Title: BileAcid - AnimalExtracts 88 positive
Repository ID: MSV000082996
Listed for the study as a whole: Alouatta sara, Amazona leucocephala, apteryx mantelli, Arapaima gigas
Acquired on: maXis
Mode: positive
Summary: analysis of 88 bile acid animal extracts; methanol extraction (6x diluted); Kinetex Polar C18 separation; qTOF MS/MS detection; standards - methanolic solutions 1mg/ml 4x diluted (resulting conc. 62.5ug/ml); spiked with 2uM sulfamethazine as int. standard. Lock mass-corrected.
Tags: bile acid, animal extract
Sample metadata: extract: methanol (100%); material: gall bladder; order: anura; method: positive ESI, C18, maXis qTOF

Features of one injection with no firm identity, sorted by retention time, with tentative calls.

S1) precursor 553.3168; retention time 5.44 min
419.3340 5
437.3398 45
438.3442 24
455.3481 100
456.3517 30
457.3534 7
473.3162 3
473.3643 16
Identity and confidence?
Ion C28H50NaO7S+, likely [M+Na]+ of C28H50O7S; structure open.

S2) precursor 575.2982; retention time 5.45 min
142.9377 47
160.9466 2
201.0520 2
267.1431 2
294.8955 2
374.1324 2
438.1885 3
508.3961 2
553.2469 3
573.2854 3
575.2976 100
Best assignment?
Ranked ion formulas (unconfirmed): C30H48KO8+ (score 0.12, explains 54%). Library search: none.

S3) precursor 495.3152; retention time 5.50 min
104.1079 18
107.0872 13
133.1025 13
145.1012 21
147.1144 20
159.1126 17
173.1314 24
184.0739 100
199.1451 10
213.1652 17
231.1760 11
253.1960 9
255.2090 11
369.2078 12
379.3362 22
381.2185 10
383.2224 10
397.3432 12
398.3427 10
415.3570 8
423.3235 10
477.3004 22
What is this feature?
By mass alone: 159.1126 C7H15N2O2+, 145.1012 C11H13+. Formula: undetermined. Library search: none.
